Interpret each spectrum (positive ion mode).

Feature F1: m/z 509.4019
113.131; 15% C8H17+ | 117.089; 15% C6H13O2+ | 127.144; 11% | 133.084; 45% | 134.087; 12% | 177.111; 59% | 219.126; 13% | 221.137; 30% | 239.148; 18% C10H23O6+ | 265.160; 15% C12H25O6+ | 271.262; 24% C17H35O2+ | 283.178; 15% | 315.291; 25% C19H39O3+ | 327.199; 100% C14H31O8+ | 328.199; 13% | 421.351; 10% C23H49O6+ | 433.205; 10% | 509.401; 88% C27H57O8+ precursor
Assignment: Likely formula C27H56O8 ([M+H]+, ion C27H57O8+). This scan alone may not settle the call. (p = 0.82). RT 406 s.
Ranked candidates for C27H56O8 [M+H]+: CCCCCCCCCCCCCOCCOCCOCCOCCOCCOCCOCCO (0.22); CC(C)CCCCCCCCCCOCCOCCOCCOCCOCCOCCOCCO (0.09); not listed (0.69)

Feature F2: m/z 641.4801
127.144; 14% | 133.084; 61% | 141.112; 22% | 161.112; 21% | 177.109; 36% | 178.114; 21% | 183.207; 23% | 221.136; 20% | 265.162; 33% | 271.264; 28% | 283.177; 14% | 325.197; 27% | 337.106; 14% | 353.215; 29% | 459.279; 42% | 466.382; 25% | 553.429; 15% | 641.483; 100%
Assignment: Tentative composition C33H69O11+. RT 410 s.

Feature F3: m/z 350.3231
133.085; 11% | 141.157; 6% | 151.095; 100% C6H15O4+ | 152.098; 10% | 333.297; 15% C19H41O4+
Assignment: Likely formula C19H40O4 ([M+NH4]+, ion C19H44NO4+). This scan alone may not settle the call. (p = 0.78). RT 414 s.

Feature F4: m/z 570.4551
127.149; 2% C9H19+ | 133.084; 7% C6H13O3+ | 177.110; 10% C8H17O4+ | 221.139; 5% C10H21O5+ | 265.165; 7% C12H25O6+ | 271.261; 3% C17H35O2+ | 315.287; 6% | 327.205; 2% | 353.220; 3% | 371.227; 21% C16H35O9+ | 372.229; 4% | 553.429; 53% C29H61O9+ | 554.432; 22% | 555.430; 3% | 570.458; 100% C29H64NO9+ precursor
Assignment: Likely formula C29H60O9 ([M+NH4]+, ion C29H64NO9+). Likely class: Organooxygen compounds. (p = 0.79). RT 399 s.
Ranked candidates for C29H60O9 [M+NH4]+: CCCCCCCCCCCCCOCCOCCOCCOCCOCCOCCOCCOCCO (0.24); not listed (0.76)

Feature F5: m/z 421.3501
127.144; 9% | 133.084; 44% | 134.090; 8% | 135.086; 5% | 151.092; 10% | 177.110; 28% | 183.212; 6% C13H27+ | 195.121; 11% C8H19O5+ | 221.139; 5% | 222.141; 7% | 239.147; 100% C10H23O6+ | 240.149; 12% | 241.148; 6% | 271.267; 8% | 315.286; 9% C19H39O3+ | 377.322; 11% C21H45O5+ | 399.239; 5% | 421.350; 28% C23H49O6+ precursor
Assignment: Likely formula C23H48O6 ([M+H]+, ion C23H49O6+). (p = 0.73). RT 408 s.
Ranked candidates for C23H48O6 [M+H]+: 2-[2-[2-[2-(2-tridecoxyethoxy)ethoxy]ethoxy]ethoxy]ethanol, CCCCCCCCCCCCCOCCOCCOCCOCCOCCO (0.20); CC(C)CCCCCCCCCCOCCOCCOCCOCCOCCO (0.06); not listed (0.74)

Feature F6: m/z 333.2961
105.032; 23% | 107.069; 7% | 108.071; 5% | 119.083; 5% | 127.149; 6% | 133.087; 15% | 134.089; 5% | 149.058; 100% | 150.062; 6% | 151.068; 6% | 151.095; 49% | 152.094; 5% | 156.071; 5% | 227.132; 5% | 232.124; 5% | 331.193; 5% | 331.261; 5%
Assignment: Likely formula C19H40O4 ([M+H]+, ion C19H41O4+). RT 415 s.

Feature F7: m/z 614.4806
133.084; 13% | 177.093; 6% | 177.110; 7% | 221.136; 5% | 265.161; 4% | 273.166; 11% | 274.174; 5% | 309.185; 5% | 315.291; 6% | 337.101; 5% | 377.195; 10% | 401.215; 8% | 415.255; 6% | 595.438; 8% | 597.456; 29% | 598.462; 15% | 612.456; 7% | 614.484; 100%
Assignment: Ion formula C31H68NO10+; adduct and structure open. This scan alone may not settle the call. RT 394 s.

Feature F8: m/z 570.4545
133.084; 11% C6H13O3+ | 177.112; 11% C8H17O4+ | 221.136; 5% C10H21O5+ | 227.239; 4% | 265.163; 4% C12H25O6+ | 271.262; 5% C17H35O2+ | 315.288; 6% | 327.199; 4% C14H31O8+ | 371.226; 19% C16H35O9+ | 372.228; 7% | 553.429; 71% C29H61O9+ | 554.434; 17% | 555.435; 6% | 570.456; 100% C29H64NO9+ precursor
Assignment: Likely formula C29H60O9 ([M+NH4]+, ion C29H64NO9+). Likely class: Organooxygen compounds. (p = 0.79). RT 400 s.
Ranked candidates for C29H60O9 [M+NH4]+: CCCCCCCCCCCCCOCCOCCOCCOCCOCCOCCOCCOCCO (0.24); not listed (0.76)

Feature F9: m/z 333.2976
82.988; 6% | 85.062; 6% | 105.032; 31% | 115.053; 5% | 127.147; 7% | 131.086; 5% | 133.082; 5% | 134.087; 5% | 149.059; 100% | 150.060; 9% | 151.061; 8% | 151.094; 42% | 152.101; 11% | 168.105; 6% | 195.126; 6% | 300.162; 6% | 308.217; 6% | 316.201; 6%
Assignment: Ion formula C19H41O4+; adduct and structure open. This scan alone may not settle the call. RT 407 s.

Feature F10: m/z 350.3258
107.067; 4% | 109.099; 6% C8H13+ | 113.136; 5% | 119.084; 8% C9H11+ | 127.146; 5% C9H19+ | 128.071; 5% | 131.106; 4% C7H15O2+ | 133.084; 19% | 143.085; 5% | 151.095; 100% C6H15O4+ | 151.146; 4% C11H19+ | 152.098; 9% | 168.105; 4% | 199.163; 5% | 255.236; 4% | 333.301; 17% C19H41O4+ | 341.194; 6% | 348.291; 8%
Assignment: [M+NH4]+ of C19H40O4; a weak lead is 2-[2-(2-tridecoxyethoxy)ethoxy]ethanol, CCCCCCCCCCCCCOCCOCCOCCO or something close to it. Likely class: Organooxygen compounds. (p = 0.50). RT 417 s.
Ranked candidates for C19H40O4 [M+NH4]+: 2-[2-(2-tridecoxyethoxy)ethoxy]ethanol, CCCCCCCCCCCCCOCCOCCOCCO (0.22); not listed (0.78)

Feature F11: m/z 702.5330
113.130; 2% C8H17+ | 133.086; 3% C6H13O3+ | 177.114; 2% | 227.229; 2% | 265.162; 4% C12H25O6+ | 315.288; 2% C19H39O3+ | 365.134; 6% | 397.254; 2% | 465.380; 2% C25H53O7+ | 503.305; 4% C22H47O12+ | 605.424; 13% | 606.431; 6% | 627.459; 2% C32H67O11+ | 685.506; 16% C35H73O12+ | 686.513; 6% | 687.526; 2% | 700.517; 2% | 702.536; 100% C35H76NO12+ precursor
Assignment: Likely formula C35H72O12 ([M+NH4]+, ion C35H76NO12+). Likely class: Organooxygen compounds. This scan alone may not settle the call. (p = 0.87). RT 396 s.
Ranked candidates for C35H72O12 [M+NH4]+: CCCCCCCCCCCCCOCCOCCOCCOCCOCCOCCOCCOCCOCCOCCOCCO (0.24); CC(C)CCCCCCCCCCOCCOCCOCCOCCOCCOCCOCCOCCOCCOCCOCCO (0.05); not listed (0.71)

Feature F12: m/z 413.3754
91.052; 5% C7H7+ | 105.068; 4% C8H9+ | 107.085; 5% C8H11+ | 147.111; 4% | 159.114; 9% C12H15+ | 177.090; 17% | 187.142; 4% | 213.161; 7% C16H21+ | 233.223; 6% C17H29+ | 247.240; 5% C18H31+ | 255.209; 7% C19H27+ | 269.225; 6% C20H29+ | 273.172; 4% | 273.219; 5% C19H29O+ | 395.364; 69% C29H47+ | 396.370; 19% | 397.373; 5% | 413.375; 100% C29H49O+ precursor
Assignment: Tentative composition C29H49O+. (p = 0.65). RT 411 s.
Ranked candidates for C29H48O [M+H]+: C=CCC(C)CCCC(C)C1CCC2C3=C(CCC21C)C1(C)CCC(O)CC1CC3 (0.19); 4,4-dimethyl-8,14-cholestadien-3beta-ol, CC(C)CCCC(C)C1CC=C2C3=C(CCC21C)C1(C)CCC(O)C(C)(C)C1CC3 (0.10); not listed (0.71)

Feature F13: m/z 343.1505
105.033; 43% C7H5O+ | 106.038; 6% | 163.074; 100% C10H11O2+ | 164.077; 10% | 172.117; 5% | 185.026; 6% | 197.120; 4% | 253.100; 4% C20H13+ | 264.240; 4% | 269.149; 6% | 293.186; 4% | 301.144; 4% C18H21O4+ | 309.191; 4% | 324.292; 5% | 324.353; 8% | 334.220; 6% | 341.261; 6% | 341.316; 4%
Assignment: [M+H]+ of C20H22O5; a weak lead is Di(propylene glycol) dibenzoate, CC(COCC(C)OC(=O)c1ccccc1)OC(=O)c1ccccc1 or something close to it. (p = 0.58). RT 418 s.
Ranked candidates for C20H22O5 [M+H]+: Di(propylene glycol) dibenzoate, CC(COCC(C)OC(=O)c1ccccc1)OC(=O)c1ccccc1 (0.43); 3-(3-benzoyloxypropoxy)propyl benzoate, O=C(OCCCOCCCOC(=O)c1ccccc1)c1ccccc1 (0.07); 2-(2-benzoyloxypropoxy)propyl benzoate, CC(COC(=O)c1ccccc1)OCC(C)OC(=O)c1ccccc1 (0.06); not listed (0.44)

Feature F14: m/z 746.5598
171.101; 2% C9H15O3+ | 175.096; 2% C8H15O4+ | 177.112; 3% C8H17O4+ | 183.209; 2% C13H27+ | 184.211; 2% | 221.138; 3% C10H21O5+ | 233.069; 2% | 271.260; 2% C17H35O2+ | 315.285; 2% C19H39O3+ | 353.224; 2% C27H29+ | 547.328; 4% C24H51O13+ | 649.447; 12% | 650.446; 6% | 671.526; 2% | 729.538; 18% C37H77O13+ | 730.539; 5% | 731.545; 3% | 746.562; 100% C37H80NO13+ precursor
Assignment: Likely formula C37H76O13 ([M+NH4]+, ion C37H80NO13+). Likely class: Organooxygen compounds. This scan alone may not settle the call. (p = 0.85). RT 395 s.
Ranked candidates for C37H76O13 [M+NH4]+: CCCCCCCCCCCCCOCCOCCOCCOCCOCCOCCOCCOCCOCCOCCOCCOCCO (0.27); not listed (0.73)

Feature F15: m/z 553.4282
113.129; 12% | 117.093; 11% | 127.147; 11% C9H19+ | 133.085; 85% C6H13O3+ | 134.086; 13% | 177.111; 46% C8H17O4+ | 178.116; 12% | 183.212; 19% | 221.137; 21% C10H21O5+ | 265.165; 18% C12H25O6+ | 271.262; 31% C17H35O2+ | 283.172; 17% C12H27O7+ | 309.184; 9% | 315.286; 21% C19H39O3+ | 327.201; 14% C14H31O8+ | 371.226; 95% C16H35O9+ | 372.231; 11% | 553.428; 100% C29H61O9+ precursor
Assignment: Tentative composition C29H61O9+. This scan alone may not settle the call. (p = 0.70). RT 404 s.

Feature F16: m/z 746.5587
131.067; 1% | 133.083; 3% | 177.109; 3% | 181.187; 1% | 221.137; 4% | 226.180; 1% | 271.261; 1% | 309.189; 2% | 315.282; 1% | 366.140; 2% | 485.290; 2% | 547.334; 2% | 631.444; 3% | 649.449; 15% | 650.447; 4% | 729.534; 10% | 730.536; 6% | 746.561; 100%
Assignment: Ion formula C37H80NO13+; adduct and structure open. This scan alone may not settle the call. RT 396 s.

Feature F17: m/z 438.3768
113.130; 6% | 127.149; 4% | 133.085; 19% | 177.110; 15% | 183.208; 6% C13H27+ | 221.134; 4% | 239.148; 100% C10H23O6+ | 240.150; 15% | 266.169; 5% | 315.292; 5% | 340.206; 5% | 421.351; 96% C23H49O6+ | 422.353; 31% | 423.359; 5% | 438.383; 9%
Assignment: Tentative composition C23H52NO6+. (p = 0.53). RT 402 s.
Ranked candidates for C23H48O6 [M+NH4]+: 2-[2-[2-[2-(2-tridecoxyethoxy)ethoxy]ethoxy]ethoxy]ethanol, CCCCCCCCCCCCCOCCOCCOCCOCCOCCO (0.22); not listed (0.78)

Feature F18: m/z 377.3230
96.028; 6% | 115.055; 6% | 127.142; 7% | 133.085; 36% | 144.920; 6% | 147.112; 11% | 151.097; 7% C6H15O4+ | 177.111; 20% | 179.031; 6% | 195.090; 6% | 195.121; 100% C8H19O5+ | 195.988; 6% | 196.125; 8% | 199.146; 6% | 324.224; 8% | 348.842; 6% | 363.183; 6% | 377.325; 26% C21H45O5+ precursor
Assignment: [M+H]+ of C21H44O5; a weak lead is 2-[2-[2-(2-tridecoxyethoxy)ethoxy]ethoxy]ethanol, CCCCCCCCCCCCCOCCOCCOCCOCCO or something close to it. Likely class: Organooxygen compounds. (p = 0.52). RT 406 s.
Ranked candidates for C21H44O5 [M+H]+: 2-[2-[2-(2-tridecoxyethoxy)ethoxy]ethoxy]ethanol, CCCCCCCCCCCCCOCCOCCOCCOCCO (0.52); not listed (0.48)

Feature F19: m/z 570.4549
127.146; 4% C9H19+ | 133.085; 10% C6H13O3+ | 177.111; 10% C8H17O4+ | 199.122; 7% | 221.138; 12% C10H21O5+ | 222.132; 4% C9H20NO5+ | 243.149; 6% | 271.262; 5% C17H35O2+ | 315.291; 11% | 320.755; 4% | 355.206; 4% | 371.224; 12% C16H35O9+ | 483.770; 4% | 551.407; 6% | 553.429; 60% C29H61O9+ | 554.433; 16% | 555.427; 5% | 570.457; 100% C29H64NO9+ precursor
Assignment: Likely formula C29H60O9 ([M+NH4]+, ion C29H64NO9+). Likely class: Organooxygen compounds. This scan alone may not settle the call. (p = 0.83). RT 394 s.
Ranked candidates for C29H60O9 [M+NH4]+: CCCCCCCCCCCCCOCCOCCOCCOCCOCCOCCOCCOCCO (0.27); CC(C)CCCCCCCCCCOCCOCCOCCOCCOCCOCCOCCOCCO (0.06); not listed (0.67)

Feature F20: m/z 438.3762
133.084; 28% | 134.084; 7% | 155.097; 7% | 177.110; 29% | 183.210; 6% C13H27+ | 199.119; 6% | 221.134; 8% | 239.147; 100% C10H23O6+ | 240.149; 15% | 315.282; 8% | 331.228; 4% | 340.202; 9% | 417.246; 5% | 421.350; 84% C23H49O6+ | 422.354; 22% | 438.377; 10% C23H52NO6+ precursor
Assignment: Tentative composition C23H52NO6+. (p = 0.53). RT 401 s.
Ranked candidates for C23H48O6 [M+NH4]+: 2-[2-[2-[2-(2-tridecoxyethoxy)ethoxy]ethoxy]ethoxy]ethanol, CCCCCCCCCCCCCOCCOCCOCCOCCOCCO (0.22); not listed (0.78)

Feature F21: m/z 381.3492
105.069; 6% C8H9+ | 117.071; 5% C9H9+ | 125.131; 4% C9H17+ | 130.077; 4% | 131.085; 7% C10H11+ | 133.100; 5% C10H13+ | 145.100; 14% C11H13+ | 146.103; 4% | 147.117; 7% C11H15+ | 159.115; 15% C12H15+ | 173.131; 4% C13H17+ | 187.149; 4% | 201.159; 5% | 227.179; 4% C17H23+ | 241.194; 13% C18H25+ | 255.211; 5% C19H27+ | 261.256; 5% C19H33+ | 381.350; 100% C28H45+ precursor
Assignment: Tentative composition C28H45+. This scan alone may not settle the call. (p = 0.75). RT 413 s.

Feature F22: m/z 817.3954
105.031; 3% | 111.041; 2% C4H8NaO2+ | 123.045; 5% C7H7O2+ | 129.053; 2% | 133.086; 3% C6H13O3+ | 177.089; 6% | 178.090; 3% | 273.167; 3% | 377.200; 2% | 441.207; 3% | 442.207; 2% | 495.253; 2% | 496.265; 2% | 545.232; 6% | 546.237; 2% | 695.355; 2% | 813.447; 3% | 817.396; 100% C41H62NaO15+ precursor
Assignment: Likely formula C41H62O15 ([M+Na]+, ion C41H62NaO15+). This ion alone may not settle the call. (p = 0.73). RT 403 s.

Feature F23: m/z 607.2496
105.033; 50% C7H5O+ | 163.074; 100% C10H11O2+ | 164.078; 24% | 164.100; 7% | 221.116; 29% C13H17O3+ | 222.119; 11% | 237.164; 8% C18H21+ | 258.211; 7% | 365.136; 16% C22H21O5+ | 366.133; 8% | 397.675; 8% | 401.232; 11% C24H33O5+ | 411.365; 12% | 416.305; 8% | 427.170; 14% | 484.255; 8% | 605.356; 8% | 605.430; 10%
Assignment: Tentative composition C34H39O10+. This ion alone may not settle the call. (p = 0.80). RT 418 s.

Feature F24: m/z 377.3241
105.031; 8% | 107.070; 12% C4H11O3+ | 112.120; 8% | 127.148; 9% C9H19+ | 133.084; 48% | 134.091; 8% | 141.161; 6% C10H21+ | 151.096; 13% C6H15O4+ | 177.109; 13% | 179.186; 6% | 183.211; 7% C13H27+ | 195.121; 100% C8H19O5+ | 196.123; 14% | 227.234; 5% C15H31O+ | 233.070; 5% | 281.240; 6% | 282.246; 5% | 377.327; 17% C21H45O5+ precursor
Assignment: Tentative composition C21H45O5+. (p = 0.62). RT 409 s.
Ranked candidates for C21H44O5 [M+H]+: 2-[2-[2-(2-tridecoxyethoxy)ethoxy]ethoxy]ethanol, CCCCCCCCCCCCCOCCOCCOCCOCCO (0.29); 2-[2-[2-(2-tridecan-6-yloxyethoxy)ethoxy]ethoxy]ethanol, CCCCCCCC(CCCCC)OCCOCCOCCOCCO (0.06); 2-[2-[2-(2-tridecan-7-yloxyethoxy)ethoxy]ethoxy]ethanol, CCCCCCC(CCCCCC)OCCOCCOCCOCCO (0.05); 2-[2-[2-(2-tridecan-5-yloxyethoxy)ethoxy]ethoxy]ethanol, CCCCCCCCC(CCCC)OCCOCCOCCOCCO (0.04); not listed (0.56)

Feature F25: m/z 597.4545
105.032; 17% C7H5O+ | 131.072; 15% | 133.084; 61% C6H13O3+ | 177.108; 38% | 178.111; 16% | 183.209; 32% C13H27+ | 221.135; 23% C10H21O5+ | 265.166; 18% C12H25O6+ | 271.260; 43% C17H35O2+ | 309.183; 14% | 315.286; 35% C19H39O3+ | 327.200; 19% C14H31O8+ | 415.252; 74% C18H39O10+ | 416.249; 20% | 553.430; 17% C29H61O9+ | 554.425; 14% | 595.433; 20% | 597.456; 100% C31H65O10+ precursor
Assignment: Tentative composition C31H65O10+. This scan alone may not settle the call. (p = 0.67). RT 406 s.
Ranked candidates for C31H64O10 [M+H]+: CCCCCCCCCCCCCOCCOCCOCCOCCOCCOCCOCCOCCOCCO (0.09); COCCCCCCC(OC)C(CCCCCCCCOCCOCCOCCOCCOCCOCCO)OC (0.03); CCCCCCCC(CCCCC)OCCOCCOCCOCCOCCOCCOCCOCCOCCO (0.03); not listed (0.85)

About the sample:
Source: Homo sapiens
Instrument: maXis
Run details: material: skin swab
Dataset: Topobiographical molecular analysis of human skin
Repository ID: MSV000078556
